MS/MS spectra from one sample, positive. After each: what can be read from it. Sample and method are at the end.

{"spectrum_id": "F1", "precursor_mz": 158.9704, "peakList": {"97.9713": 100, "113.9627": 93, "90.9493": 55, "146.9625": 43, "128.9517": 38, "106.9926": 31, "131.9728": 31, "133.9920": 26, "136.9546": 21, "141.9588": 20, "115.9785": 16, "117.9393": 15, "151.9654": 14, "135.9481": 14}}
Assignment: Reads as inorganic or metal-containing ion. (p = 0.65). RT 898 s.

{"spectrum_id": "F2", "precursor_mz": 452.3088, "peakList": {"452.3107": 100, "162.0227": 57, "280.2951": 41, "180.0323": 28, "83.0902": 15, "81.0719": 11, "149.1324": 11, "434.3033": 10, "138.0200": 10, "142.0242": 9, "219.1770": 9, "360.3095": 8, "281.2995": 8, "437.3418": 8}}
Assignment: Fragments with one fitting formula: 149.1324 C11H17+. RT 496 s.

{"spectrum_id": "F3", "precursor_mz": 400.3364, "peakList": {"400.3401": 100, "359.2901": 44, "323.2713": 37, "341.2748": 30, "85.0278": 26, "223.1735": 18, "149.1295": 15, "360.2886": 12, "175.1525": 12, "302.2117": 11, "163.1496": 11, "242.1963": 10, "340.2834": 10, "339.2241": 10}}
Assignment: Fragments with one fitting formula: 85.0278 C4H5O2+. RT 496 s.

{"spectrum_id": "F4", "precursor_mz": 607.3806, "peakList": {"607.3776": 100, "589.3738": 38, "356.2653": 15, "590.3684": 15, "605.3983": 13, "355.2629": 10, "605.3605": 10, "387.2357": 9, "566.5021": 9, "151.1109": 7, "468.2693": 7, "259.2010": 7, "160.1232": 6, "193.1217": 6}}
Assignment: Losses from the precursor: H2O to 589.3738. RT 435 s.

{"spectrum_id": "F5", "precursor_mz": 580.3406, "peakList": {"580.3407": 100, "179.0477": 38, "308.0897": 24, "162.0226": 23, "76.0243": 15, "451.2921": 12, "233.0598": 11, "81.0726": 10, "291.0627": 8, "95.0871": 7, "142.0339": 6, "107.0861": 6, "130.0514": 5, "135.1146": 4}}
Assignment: [M+H]+ of C30H49N3O6S; a weak lead is CC(C)=CCCC(C)=CCCC(C)=CCCC(C)=CCSCC(NC(=O)CCC(N)C(=O)O)C(=O)NCC(=O)O or something close to it. (p = 0.60). RT 450 s.
Chance of each structure for C30H49N3O6S [M+H]+: CC(C)=CCCC(C)=CCCC(C)=CCCC(C)=CCSCC(NC(=O)CCC(N)C(=O)O)C(=O)NCC(=O)O 60%; CC(C)=CCCC(C)=CCCC(C)=CCCC(C)=CCNC(CCC(=O)NC(CS)C(=O)NCC(=O)O)C(=O)O 9%; not listed 31%
Peaks: m/z 580.3407 C30H50N3O6S+ precursor; m/z 308.0897 C13H14N3O6+; m/z 291.0627 C13H11N2O6+; m/z 162.0226 C5H8NO3S+; m/z 107.0861 C8H11+

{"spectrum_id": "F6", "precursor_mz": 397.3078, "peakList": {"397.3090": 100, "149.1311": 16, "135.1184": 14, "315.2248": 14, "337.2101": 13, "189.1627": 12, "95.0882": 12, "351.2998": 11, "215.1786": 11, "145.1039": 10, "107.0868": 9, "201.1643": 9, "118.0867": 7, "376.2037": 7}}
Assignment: Ion formula C27H41O2+; adduct and structure open. A better scan would help confirm this. RT 476 s.

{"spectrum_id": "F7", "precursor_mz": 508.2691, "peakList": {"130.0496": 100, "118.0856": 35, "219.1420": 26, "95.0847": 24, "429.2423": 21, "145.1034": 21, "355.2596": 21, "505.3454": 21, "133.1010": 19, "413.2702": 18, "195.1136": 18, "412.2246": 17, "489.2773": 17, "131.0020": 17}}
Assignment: Fragments with one fitting formula: 133.1010 C10H13+, 130.0496 C5H8NO3+. RT 396 s.

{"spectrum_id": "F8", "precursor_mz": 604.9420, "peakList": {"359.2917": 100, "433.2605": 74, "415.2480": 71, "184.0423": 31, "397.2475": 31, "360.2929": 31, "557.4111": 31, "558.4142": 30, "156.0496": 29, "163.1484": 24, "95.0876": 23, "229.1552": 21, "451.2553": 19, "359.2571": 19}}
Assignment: Fragments with one fitting formula: 163.1484 C12H19+. RT 493 s.

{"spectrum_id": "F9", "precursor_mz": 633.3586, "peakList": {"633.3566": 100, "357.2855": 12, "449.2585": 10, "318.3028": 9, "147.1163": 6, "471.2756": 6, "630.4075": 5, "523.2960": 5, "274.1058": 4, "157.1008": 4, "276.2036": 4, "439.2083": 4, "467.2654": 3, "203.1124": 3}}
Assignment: Fragments with one fitting formula: 157.1008 C12H13+. RT 408 s.

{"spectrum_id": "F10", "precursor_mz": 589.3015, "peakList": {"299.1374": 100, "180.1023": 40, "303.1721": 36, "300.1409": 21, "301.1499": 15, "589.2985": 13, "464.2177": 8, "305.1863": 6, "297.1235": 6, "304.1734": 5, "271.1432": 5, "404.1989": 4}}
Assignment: [M+H]+ of C33H40N4O6; a weak lead is C=CC1=C(C)C(Cc2[nH]c(Cc3[nH]c(C=C4NC(=O)C(C)=C4CC)c(C)c3CCC(=O)O)c(CCC(=O)O)c2C)NC1=O or something close to it. Likely class: Tetrapyrroles and derivatives. (p = 0.51). RT 497 s.
Peaks: m/z 589.2985 C33H41N4O6+ precursor; m/z 464.2177 C26H30N3O5+; m/z 404.1989 C24H26N3O3+; m/z 305.1863 C17H25N2O3+; m/z 303.1721 C17H23N2O3+; m/z 301.1499 C12H21N4O5+; m/z 297.1235 C17H17N2O3+; m/z 180.1023 C10H14NO2+

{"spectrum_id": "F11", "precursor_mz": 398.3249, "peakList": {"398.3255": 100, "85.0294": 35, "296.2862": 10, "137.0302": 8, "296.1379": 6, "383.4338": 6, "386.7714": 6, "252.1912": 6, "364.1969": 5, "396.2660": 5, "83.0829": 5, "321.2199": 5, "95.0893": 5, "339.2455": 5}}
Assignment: Ion formula C23H44NO4+; adduct and structure open. A better scan would help confirm this. RT 451 s.

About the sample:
Organism: Mus musculus
Instrument: maXis
Preparation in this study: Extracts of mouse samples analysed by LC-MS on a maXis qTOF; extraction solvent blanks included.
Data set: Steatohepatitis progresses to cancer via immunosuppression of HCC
Keywords: HCC, NAFLD, NASH
